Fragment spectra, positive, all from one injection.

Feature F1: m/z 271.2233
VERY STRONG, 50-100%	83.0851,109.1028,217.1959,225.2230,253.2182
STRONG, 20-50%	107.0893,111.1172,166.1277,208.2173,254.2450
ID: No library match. No formula scored well. Low-mass fragments fit 111.1172 C8H15+. It comes off at 4.4 min.

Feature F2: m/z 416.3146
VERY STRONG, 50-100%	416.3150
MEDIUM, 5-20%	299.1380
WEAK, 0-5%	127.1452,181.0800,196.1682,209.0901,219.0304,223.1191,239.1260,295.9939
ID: Tentative composition C26H42NO3+. A better scan would help confirm this. It comes off at 3.0 min.

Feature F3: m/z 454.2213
VERY STRONG, 50-100%	233.1324 [C18H17+],278.1906 [C20H24N+],454.2248 [C26H32NO6+ precursor]
STRONG, 20-50%	234.1335
MEDIUM, 5-20%	89.0586,91.0522 [C7H7+],105.0665,166.0943,191.0844 [C15H11+],279.1906
ID: Ion C26H32NO6+, likely [M+H]+ of C26H31NO6; structure open. (p = 0.70). It comes off at 3.1 min.
Chance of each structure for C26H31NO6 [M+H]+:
- C[N+](C)(CCC=C1c2ccccc2CCc2ccccc21)C1OC(C(=O)[O-])C(O)C(O)C1O 0.39
- none of these 0.61

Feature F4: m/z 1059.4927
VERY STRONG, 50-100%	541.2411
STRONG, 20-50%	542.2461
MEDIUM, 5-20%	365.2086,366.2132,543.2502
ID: Tentative composition C56H76NaO18+. Much of the strong signal is not assigned to this ion. It comes off at 4.3 min.

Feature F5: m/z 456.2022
VERY STRONG, 50-100%	262.1579 [C19H20N+],456.2016 [C25H30NO7+ precursor]
STRONG, 20-50%	263.1632
MEDIUM, 5-20%	216.0933,231.1181 [C18H15+],232.1180 [C10H18NO5+],280.1689 [C19H22NO+]
WEAK, 0-5%	202.0761,215.0856,281.1764
ID: [M+H]+ of C25H29NO7; a weak lead is CNCCC=C1c2ccccc2CC(OC2OC(C(=O)O)C(O)C(O)C2O)c2ccccc21 or something close to it. (p = 0.66). It comes off at 2.6 min.
Chance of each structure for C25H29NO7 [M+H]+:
- CNCCC=C1c2ccccc2CC(OC2OC(C(=O)O)C(O)C(O)C2O)c2ccccc21 0.66
- CN(CCC=C1c2ccccc2CC(O)c2ccccc21)C1OC(C(=O)O)C(O)C(O)C1O 0.14
- none of these 0.20

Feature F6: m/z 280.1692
VERY STRONG, 50-100%	262.1588 [C19H20N+]
STRONG, 20-50%	191.0855 [C15H11+],216.0936,231.1165 [C18H15+]
MEDIUM, 5-20%	115.0517,153.0693 [C12H9+],215.0856,217.0999,232.1183,263.1611
ID: [M+H]+ of C19H21NO, probably E-10-Hydroxynortriptyline, CNCCC=C1c2ccccc2CC(O)c2ccccc21. Class: Dibenzocycloheptenes. (p = 0.74). It comes off at 2.8 min.
Chance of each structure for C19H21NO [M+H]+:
- E-10-Hydroxynortriptyline, CNCCC=C1c2ccccc2CC(O)c2ccccc21 0.74
- none of these 0.26

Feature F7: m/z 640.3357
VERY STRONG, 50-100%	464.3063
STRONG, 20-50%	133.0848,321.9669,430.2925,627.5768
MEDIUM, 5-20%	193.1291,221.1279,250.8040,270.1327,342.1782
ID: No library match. Candidate ion formulas, none certain: C36H51NO7P+ (68% of fragment height). Neutral losses: C6H8O6 to 464.3063. It comes off at 3.0 min.

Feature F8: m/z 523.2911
VERY STRONG, 50-100%	329.2484 [C22H33O2+],347.2585 [C22H35O3+]
STRONG, 20-50%	151.0372 [C8H7O3+]
MEDIUM, 5-20%	119.0847 [C9H11+],133.0293 [C8H5O2+],152.0406,311.2354 [C22H31O+],348.2659,487.2651 [C28H39O7+],505.2814 [C28H41O8+]
ID: Ion C28H43O9+, likely [M+H]+ of C28H42O9; structure open. Another ion of the same compound would help confirm this. (p = 0.73). It comes off at 4.7 min.

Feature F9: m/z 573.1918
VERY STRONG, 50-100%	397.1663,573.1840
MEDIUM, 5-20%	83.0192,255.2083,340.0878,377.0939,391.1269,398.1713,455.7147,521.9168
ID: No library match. Candidate ion formulas, none certain: C24H33N2O14+ (81% of fragment height). It comes off at 2.8 min.

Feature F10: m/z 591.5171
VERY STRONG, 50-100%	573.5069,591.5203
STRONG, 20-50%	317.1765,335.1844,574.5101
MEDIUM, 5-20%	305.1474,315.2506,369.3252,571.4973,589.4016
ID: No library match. Candidate ion formulas, none certain: C35H67N4O3+ (52% of fragment height). Neutral losses: H2O to 573.5069. It comes off at 5.0 min.

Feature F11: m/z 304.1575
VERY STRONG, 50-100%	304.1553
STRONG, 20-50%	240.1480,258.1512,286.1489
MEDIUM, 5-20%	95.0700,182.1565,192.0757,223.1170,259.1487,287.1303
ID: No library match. No formula scored well. Neutral losses: NH3 to 287.1303, CH2O2 to 258.1512. It comes off at 2.9 min.

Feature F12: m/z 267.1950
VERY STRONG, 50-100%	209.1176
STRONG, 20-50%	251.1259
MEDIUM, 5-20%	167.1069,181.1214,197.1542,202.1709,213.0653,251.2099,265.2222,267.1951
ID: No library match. Candidate ion formulas, none certain: C16H27O3+ (42% of fragment height). It comes off at 3.9 min.

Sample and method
Organism or sample type: Homo sapiens
MS platform: maXis
Dataset: DrugMetabolism
